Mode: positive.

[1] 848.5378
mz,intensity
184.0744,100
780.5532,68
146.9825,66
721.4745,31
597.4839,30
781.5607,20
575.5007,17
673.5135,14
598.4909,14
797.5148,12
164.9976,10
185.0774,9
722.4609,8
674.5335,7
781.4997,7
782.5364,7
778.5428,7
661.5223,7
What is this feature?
Ion formula probably C45H80NNaO10P+. This ion alone may not settle the call. Confidence 0.88. It comes off at 8.5 min.

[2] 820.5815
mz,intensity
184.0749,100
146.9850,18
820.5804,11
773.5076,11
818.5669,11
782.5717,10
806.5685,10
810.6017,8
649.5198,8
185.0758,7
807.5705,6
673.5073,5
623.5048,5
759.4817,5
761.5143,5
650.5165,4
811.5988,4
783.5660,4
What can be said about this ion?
Ion formula probably C47H83NO8P+. It comes off at 8.7 min.
Peak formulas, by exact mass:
- m/z 761.5143 C44H74O8P+ loss of C3H9N
- m/z 782.5717 C44H81NO8P+ loss of C3H2
- m/z 806.5685 C46H81NO8P+ loss of CH2
- m/z 820.5804 C47H83NO8P+ precursor

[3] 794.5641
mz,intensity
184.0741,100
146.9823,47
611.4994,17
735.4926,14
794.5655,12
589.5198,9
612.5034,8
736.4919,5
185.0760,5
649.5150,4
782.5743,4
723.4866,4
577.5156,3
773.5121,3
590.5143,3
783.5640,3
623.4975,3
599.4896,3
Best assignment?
Likely formula C45H80NO8P ([M+H]+, ion C45H81NO8P+). Class: Glycerophospholipids. A better scan would help confirm this. Confidence 0.87. It comes off at 8.7 min.
Peak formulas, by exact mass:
- m/z 589.5198 C38H69O4+
- m/z 735.4926 C42H72O8P+ loss of C3H9N
- m/z 736.4919 C41H71NO8P+ loss of C4H10
- m/z 794.5655 C45H81NO8P+ precursor

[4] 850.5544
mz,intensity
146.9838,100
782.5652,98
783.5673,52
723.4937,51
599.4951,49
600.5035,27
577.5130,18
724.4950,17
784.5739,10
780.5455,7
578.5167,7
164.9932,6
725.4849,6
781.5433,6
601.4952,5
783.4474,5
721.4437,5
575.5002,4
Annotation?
Ion formula probably C45H82NNaO10P+. This ion alone may not settle the call. Confidence 0.61. It comes off at 8.8 min.
Peak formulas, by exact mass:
- m/z 721.4437 C38H67NaO9P+ loss of C7H15NO

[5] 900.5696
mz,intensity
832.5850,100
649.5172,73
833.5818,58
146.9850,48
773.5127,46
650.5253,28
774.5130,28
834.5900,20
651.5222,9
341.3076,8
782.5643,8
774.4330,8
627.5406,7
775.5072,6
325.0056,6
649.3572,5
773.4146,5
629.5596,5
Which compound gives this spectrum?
Ion formula probably C49H84NNaO10P+. This ion alone may not settle the call. Confidence 0.69. It comes off at 8.9 min.
Peak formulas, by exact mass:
- m/z 774.4330 C40H66NNaO10P+ loss of C9H18

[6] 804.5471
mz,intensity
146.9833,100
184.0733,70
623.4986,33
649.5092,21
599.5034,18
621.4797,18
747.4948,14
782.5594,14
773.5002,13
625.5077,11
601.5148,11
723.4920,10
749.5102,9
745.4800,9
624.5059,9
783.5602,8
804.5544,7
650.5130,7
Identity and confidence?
Probably PC 38:7, C46H78NO8P, as [M+H]+. A better scan would help confirm this. Confidence 0.74. It comes off at 9.0 min.
Peak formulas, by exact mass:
- m/z 599.5034 C39H67O4+
- m/z 723.4920 C41H72O8P+ loss of C5H7N
- m/z 745.4800 C43H70O8P+ loss of C3H9N
- m/z 747.4948 C43H72O8P+ loss of C3H7N
- m/z 749.5102 C43H74O8P+ loss of C3H5N
- m/z 804.5544 C46H79NO8P+ precursor

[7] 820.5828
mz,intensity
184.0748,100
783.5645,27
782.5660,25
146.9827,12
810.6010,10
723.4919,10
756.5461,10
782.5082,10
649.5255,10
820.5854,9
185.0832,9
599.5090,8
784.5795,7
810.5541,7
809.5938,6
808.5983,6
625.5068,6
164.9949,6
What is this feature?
Likely formula C47H82NO8P ([M+H]+, ion C47H83NO8P+). Class: Glycerophospholipids. Confidence 0.76. It comes off at 9.1 min.
Peak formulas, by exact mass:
- m/z 164.9949 C4H6O5P+
- m/z 723.4919 C41H72O8P+ loss of C6H11N
- m/z 782.5660 C44H81NO8P+ loss of C3H2
- m/z 820.5854 C47H83NO8P+ precursor

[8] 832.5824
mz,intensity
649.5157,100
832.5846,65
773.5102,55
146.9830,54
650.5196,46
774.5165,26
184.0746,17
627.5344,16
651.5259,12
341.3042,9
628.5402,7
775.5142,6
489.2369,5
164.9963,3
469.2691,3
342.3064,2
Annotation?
Ion formula probably C46H84NNaO8P+. Class: Glycerophospholipids. Confidence 0.61. It comes off at 9.2 min.
Peak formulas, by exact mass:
- m/z 341.3042 C21H41O3+
- m/z 489.2369 C25H39NaO6P+
- m/z 773.5102 C43H75NaO8P+ loss of C3H9N
- m/z 832.5846 C46H84NNaO8P+ precursor

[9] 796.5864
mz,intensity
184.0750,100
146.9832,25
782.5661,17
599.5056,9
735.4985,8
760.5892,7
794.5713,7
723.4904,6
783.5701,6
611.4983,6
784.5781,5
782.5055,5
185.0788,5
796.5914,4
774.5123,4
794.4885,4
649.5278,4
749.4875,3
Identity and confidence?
Ion formula probably C45H83NO8P+. It comes off at 9.4 min.
Peak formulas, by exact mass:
- m/z 599.5056 C39H67O4+ loss of C6H16NO4P
- m/z 723.4904 C41H72O8P+ loss of C4H11N
- m/z 782.5661 C44H81NO8P+ loss of CH2
- m/z 796.5914 C45H83NO8P+ precursor

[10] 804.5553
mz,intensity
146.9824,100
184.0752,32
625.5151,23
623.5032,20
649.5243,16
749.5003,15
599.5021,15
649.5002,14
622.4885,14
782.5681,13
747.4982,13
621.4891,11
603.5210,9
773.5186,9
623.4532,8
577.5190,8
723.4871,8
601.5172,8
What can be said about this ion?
Probably PC 38:7, C46H78NO8P, as [M+H]+. Confidence 0.76. It comes off at 9.5 min.
Peak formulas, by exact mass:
- m/z 184.0752 C12H10NO+
- m/z 577.5190 C37H69O4+
- m/z 599.5021 C39H67O4+
- m/z 601.5172 C39H69O4+
- m/z 723.4871 C41H72O8P+ loss of C5H7N
- m/z 747.4982 C43H72O8P+ loss of C3H7N
- m/z 773.5186 C45H74O8P+ loss of CH5N

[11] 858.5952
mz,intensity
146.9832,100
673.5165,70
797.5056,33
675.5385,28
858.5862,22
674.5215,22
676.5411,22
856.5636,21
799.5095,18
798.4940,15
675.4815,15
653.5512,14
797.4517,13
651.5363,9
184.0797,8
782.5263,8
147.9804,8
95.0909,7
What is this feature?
A weak lead: PC 40:5, C48H86NO8P, [M+Na]+. A better scan would help confirm this. Confidence 0.68. It comes off at 9.5 min.
Peak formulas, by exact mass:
- m/z 147.9804 C3H3NO4P+

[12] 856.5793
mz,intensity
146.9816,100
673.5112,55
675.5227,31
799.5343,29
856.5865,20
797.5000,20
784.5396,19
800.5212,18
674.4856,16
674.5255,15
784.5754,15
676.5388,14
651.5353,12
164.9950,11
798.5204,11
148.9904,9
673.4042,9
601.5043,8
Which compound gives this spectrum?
Probably PC 40:6, C48H84NO8P, as [M+Na]+. Confidence 0.76. It comes off at 9.6 min.
Peak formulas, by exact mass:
- m/z 797.5000 C45H75NaO8P+ loss of C3H9N
- m/z 800.5212 C44H76NNaO8P+ loss of C4H8
- m/z 856.5865 C48H84NNaO8P+ precursor

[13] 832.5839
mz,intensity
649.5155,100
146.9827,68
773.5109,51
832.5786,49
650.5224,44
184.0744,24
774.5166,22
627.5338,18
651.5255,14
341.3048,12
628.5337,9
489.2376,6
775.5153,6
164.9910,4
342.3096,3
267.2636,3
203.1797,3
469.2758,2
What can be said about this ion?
Ion formula probably C46H84NNaO8P+. Class: Glycerophospholipids. Confidence 0.61. It comes off at 9.8 min.
Peak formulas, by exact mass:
- m/z 341.3048 C21H41O3+
- m/z 489.2376 C25H39NaO6P+
- m/z 773.5109 C43H75NaO8P+ loss of C3H9N

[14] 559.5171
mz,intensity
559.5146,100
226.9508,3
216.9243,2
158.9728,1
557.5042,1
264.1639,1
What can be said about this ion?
Likely inorganic or metal-containing ion. A better scan would help confirm this. Confidence 0.76. It comes off at 9.8 min.

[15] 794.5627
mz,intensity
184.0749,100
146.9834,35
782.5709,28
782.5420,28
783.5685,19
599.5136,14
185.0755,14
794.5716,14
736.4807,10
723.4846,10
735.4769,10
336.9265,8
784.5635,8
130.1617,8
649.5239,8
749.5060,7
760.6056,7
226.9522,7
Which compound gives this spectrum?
Ion formula probably C45H81NO8P+. Confidence 0.59. It comes off at 9.9 min.
Peak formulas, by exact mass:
- m/z 749.5060 C43H74O8P+ loss of C2H7N
- m/z 794.5716 C45H81NO8P+ precursor

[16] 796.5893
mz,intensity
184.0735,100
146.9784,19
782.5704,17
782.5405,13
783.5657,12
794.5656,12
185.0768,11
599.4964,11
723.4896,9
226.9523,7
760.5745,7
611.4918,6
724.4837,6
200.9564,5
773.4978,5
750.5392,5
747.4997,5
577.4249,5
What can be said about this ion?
Ion formula probably C45H83NO8P+. It comes off at 9.9 min.
Peak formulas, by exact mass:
- m/z 577.4249 C31H62O7P+
- m/z 723.4896 C41H72O8P+ loss of C4H11N
- m/z 724.4837 C40H71NO8P+ loss of C5H12
- m/z 750.5392 C43H77NO7P+ loss of C2H6O
- m/z 782.5704 C44H81NO8P+ loss of CH2

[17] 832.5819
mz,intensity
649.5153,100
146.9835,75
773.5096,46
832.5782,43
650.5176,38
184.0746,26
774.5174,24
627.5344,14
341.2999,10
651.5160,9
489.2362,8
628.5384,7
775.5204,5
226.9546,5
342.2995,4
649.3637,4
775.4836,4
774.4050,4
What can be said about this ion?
Ion formula probably C46H84NNaO8P+. Class: Glycerophospholipids. Confidence 0.77. It comes off at 10.3 min.
Peak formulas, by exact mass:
- m/z 342.2995 C20H40NO3+
- m/z 489.2362 C25H39NaO6P+
- m/z 773.5096 C43H75NaO8P+ loss of C3H9N
- m/z 832.5782 C46H84NNaO8P+ precursor

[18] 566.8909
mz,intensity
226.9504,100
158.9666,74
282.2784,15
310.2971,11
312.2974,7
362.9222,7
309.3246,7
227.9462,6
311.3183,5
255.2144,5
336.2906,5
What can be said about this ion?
Probably not a sample metabolite as such: salt cluster ion, C8O8F12Na5+. Confidence 0.53. It comes off at 10.6 min.

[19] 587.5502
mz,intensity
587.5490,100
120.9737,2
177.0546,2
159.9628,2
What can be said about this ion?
Likely inorganic or metal-containing ion. A better scan would help confirm this. Confidence 0.78. It comes off at 10.6 min.

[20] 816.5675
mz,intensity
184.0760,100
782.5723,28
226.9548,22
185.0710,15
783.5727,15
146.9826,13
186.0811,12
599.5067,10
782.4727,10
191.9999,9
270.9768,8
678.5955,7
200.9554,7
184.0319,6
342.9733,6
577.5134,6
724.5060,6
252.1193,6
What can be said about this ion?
Probably PC 36:3;O2, C44H82NO10P, as [M+H]+. Confidence 0.76. It comes off at 10.6 min.
Peak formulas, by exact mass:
- m/z 184.0760 C12H10NO+
- m/z 599.5067 C39H67O4+

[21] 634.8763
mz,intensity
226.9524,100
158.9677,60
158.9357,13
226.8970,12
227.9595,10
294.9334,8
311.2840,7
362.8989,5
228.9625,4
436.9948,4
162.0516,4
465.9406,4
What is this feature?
Likely inorganic or metal-containing ion. Confidence 0.80. It comes off at 10.7 min.

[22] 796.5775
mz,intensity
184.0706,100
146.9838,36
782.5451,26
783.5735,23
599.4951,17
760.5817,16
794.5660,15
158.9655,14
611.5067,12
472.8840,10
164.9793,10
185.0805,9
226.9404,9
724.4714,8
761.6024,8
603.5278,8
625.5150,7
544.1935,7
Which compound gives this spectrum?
Ion formula probably C45H83NO8P+. It comes off at 10.9 min.
Peak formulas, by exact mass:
- m/z 185.0805 C9H13O4+

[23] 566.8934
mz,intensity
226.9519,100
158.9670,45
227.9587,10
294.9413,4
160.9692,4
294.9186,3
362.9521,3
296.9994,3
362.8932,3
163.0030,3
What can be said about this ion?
Likely inorganic or metal-containing ion. Confidence 0.80. It comes off at 11.2 min.

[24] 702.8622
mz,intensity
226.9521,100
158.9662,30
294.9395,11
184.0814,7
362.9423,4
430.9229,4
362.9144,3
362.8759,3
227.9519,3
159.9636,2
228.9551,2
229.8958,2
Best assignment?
Probably not a sample metabolite as such: salt cluster ion, C7H14O21P2Na9+. A better scan would help confirm this. Confidence 0.67. It comes off at 11.2 min.

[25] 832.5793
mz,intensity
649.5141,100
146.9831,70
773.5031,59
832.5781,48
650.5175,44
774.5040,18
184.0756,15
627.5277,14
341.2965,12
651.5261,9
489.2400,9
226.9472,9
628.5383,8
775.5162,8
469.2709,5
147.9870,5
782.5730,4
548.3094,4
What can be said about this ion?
Ion formula probably C46H84NNaO8P+. Class: Glycerophospholipids. Confidence 0.61. It comes off at 11.3 min.
Peak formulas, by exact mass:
- m/z 184.0756 C12H10NO+
- m/z 773.5031 C43H75NaO8P+ loss of C3H9N
- m/z 775.5162 C43H77NaO8P+ loss of C3H7N
- m/z 832.5781 C46H84NNaO8P+ precursor

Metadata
Source given for the study: animalia
MS platform: maXis
Preparation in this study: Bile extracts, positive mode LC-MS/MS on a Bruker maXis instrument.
Material: bile
Method: positive mode LC-MS/MS, maXis
Project: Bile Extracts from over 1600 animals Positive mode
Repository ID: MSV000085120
